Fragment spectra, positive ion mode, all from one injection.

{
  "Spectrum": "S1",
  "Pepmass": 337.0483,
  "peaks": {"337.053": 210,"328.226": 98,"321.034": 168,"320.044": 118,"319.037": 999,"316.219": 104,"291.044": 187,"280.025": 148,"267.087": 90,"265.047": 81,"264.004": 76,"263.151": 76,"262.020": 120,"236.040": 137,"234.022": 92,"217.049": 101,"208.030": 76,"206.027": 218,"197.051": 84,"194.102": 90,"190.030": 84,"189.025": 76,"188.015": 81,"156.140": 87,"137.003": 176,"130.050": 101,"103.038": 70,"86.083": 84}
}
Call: Mass differences fit H2O to 319.037, CH2O2 to 291.044, C2H5NO2 to 262.020. Formula candidates: C14H13N2O6S+ (74% of fragment height). Top candidate: [M+H]+ of C14H12N2O6S. If C14H13N2O6S+: assigned ions: 319.037 C14H11N2O5S+, 291.044 C13H11N2O4S+, 280.025 C12H10NO5S+, 262.020 C12H8NO4S+, 236.040 C11H10NO3S+, 234.022 C11H8NO3S+, 217.049 C12H9O4+, 206.027 C10H8NO2S+, 137.003 C2H5N2O3S+, 130.050 C5H8NO3+, 103.038 C4H7O3+. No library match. Elutes at 171 s.

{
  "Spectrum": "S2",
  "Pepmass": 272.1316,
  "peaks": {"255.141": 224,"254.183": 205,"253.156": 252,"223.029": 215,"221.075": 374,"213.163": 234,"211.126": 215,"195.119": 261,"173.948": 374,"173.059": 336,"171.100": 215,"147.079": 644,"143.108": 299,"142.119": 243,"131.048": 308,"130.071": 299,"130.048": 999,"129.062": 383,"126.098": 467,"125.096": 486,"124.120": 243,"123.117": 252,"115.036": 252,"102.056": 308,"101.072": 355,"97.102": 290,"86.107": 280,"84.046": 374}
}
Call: Small ions: 143.108 C8H15O2+, 102.056 C4H8NO2+, 101.072 C4H9N2O+, 97.102 C7H13+, 84.046 C4H6NO+. Commonly read as 84.046 (glutamate or glutamine fragment), though other structures fit. No formula scored well. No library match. Elutes at 183 s.

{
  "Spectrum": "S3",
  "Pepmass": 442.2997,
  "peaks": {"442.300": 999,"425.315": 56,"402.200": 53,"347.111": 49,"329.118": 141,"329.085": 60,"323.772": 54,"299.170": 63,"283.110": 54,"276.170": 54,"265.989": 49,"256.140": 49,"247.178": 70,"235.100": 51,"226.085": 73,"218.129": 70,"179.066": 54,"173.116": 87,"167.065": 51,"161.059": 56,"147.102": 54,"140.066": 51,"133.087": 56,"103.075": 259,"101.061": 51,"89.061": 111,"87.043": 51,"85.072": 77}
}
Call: Small ions: 89.061 C4H9O2+, 87.043 C4H7O2+. Commonly read as 89.061 (polyethylene glycol unit), though other structures fit. No formula scored well. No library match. Elutes at 215 s.

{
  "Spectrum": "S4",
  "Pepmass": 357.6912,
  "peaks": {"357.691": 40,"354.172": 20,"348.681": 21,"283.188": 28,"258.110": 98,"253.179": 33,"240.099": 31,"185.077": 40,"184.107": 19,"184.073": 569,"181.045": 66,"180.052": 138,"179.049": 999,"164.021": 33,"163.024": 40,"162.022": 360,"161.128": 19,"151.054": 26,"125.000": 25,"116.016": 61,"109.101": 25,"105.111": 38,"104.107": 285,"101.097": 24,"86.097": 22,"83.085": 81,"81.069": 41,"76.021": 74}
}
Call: Small ions: 104.107 C5H14NO+, 83.085 C6H11+. Commonly read as 104.107 (choline), though other structures fit. No formula scored well. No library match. Elutes at 225 s.

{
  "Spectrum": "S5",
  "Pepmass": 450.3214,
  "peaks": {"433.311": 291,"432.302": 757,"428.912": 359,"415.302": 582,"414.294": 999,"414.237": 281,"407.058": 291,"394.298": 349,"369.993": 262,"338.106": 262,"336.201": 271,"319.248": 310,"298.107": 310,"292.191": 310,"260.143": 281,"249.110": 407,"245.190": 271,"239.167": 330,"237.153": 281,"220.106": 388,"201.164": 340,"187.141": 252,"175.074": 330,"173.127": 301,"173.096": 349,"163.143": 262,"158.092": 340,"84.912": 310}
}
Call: Tentative composition C26H44NO5+. Some main peaks are unassigned, so the spectrum may be mixed. Elutes at 254 s.

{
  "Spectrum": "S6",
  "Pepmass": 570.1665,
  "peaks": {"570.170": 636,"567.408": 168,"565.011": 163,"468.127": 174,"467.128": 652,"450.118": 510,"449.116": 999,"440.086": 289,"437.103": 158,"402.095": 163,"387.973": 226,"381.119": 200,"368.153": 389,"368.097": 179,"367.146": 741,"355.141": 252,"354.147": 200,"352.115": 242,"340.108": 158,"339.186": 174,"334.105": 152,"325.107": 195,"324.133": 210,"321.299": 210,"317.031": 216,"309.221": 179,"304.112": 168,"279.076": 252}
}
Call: Likely Cc1cc(C)c(Nc2cc(S(=O)(=O)O)c(N)c3c2C(=O)c2ccccc2C3=O)c(C)c1CNC(=O)c1ccccc1 (C31H27N3O6S, [M+H]+). Class: Anthracenes. (p = 0.83). Elutes at 318 s.
Fragment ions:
- 279.076 C16H11N2O3+
- 324.133 C18H18N3O3+
- 339.186 C24H23N2+
- 368.097 C20H18NO4S+
- 450.118 C28H20NO3S+
- 570.170 precursor
Chance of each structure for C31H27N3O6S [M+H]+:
- 83% Cc1cc(C)c(Nc2cc(S(=O)(=O)O)c(N)c3c2C(=O)c2ccccc2C3=O)c(C)c1CNC(=O)c1ccccc1
- 17% something else

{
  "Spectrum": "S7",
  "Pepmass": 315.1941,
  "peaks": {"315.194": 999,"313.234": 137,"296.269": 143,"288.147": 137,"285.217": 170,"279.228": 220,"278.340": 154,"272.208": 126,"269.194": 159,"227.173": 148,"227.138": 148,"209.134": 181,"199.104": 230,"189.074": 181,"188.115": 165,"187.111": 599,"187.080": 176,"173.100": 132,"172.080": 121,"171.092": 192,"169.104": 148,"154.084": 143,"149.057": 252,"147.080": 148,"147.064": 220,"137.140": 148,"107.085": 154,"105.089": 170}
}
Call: Tentative composition C20H27O3+. Some main peaks are unassigned, so the spectrum may be mixed. Elutes at 340 s.

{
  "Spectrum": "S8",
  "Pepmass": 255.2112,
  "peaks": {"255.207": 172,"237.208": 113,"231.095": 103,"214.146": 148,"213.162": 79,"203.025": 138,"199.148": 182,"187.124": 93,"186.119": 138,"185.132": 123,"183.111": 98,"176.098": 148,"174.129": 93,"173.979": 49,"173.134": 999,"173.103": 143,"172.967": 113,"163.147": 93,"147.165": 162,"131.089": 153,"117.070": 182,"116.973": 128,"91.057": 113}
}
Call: Tentative composition C19H27+. May be an in-source fragment. Elutes at 390 s.

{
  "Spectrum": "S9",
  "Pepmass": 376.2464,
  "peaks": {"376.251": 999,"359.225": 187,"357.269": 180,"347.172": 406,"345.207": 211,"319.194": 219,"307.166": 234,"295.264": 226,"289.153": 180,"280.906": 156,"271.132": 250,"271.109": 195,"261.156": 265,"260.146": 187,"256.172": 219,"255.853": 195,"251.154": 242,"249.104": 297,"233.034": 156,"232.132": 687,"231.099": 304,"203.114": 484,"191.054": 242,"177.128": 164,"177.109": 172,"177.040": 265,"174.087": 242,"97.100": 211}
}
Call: Mass differences fit CH5N to 345.207. Small ions: 97.100 C7H13+. No formula scored well. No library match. Elutes at 427 s.

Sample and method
Organism or sample type: Homo sapiens
Acquired on: maXis
Study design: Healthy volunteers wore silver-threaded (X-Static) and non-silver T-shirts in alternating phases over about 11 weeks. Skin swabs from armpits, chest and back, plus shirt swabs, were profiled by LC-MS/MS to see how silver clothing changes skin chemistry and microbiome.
This injection: clinical group: healthy; method: reverse phase C18, positive ESI, Maxis Impact II; time: Week 7; material: skin swab, armpit
Data set: Lululemon clothes study
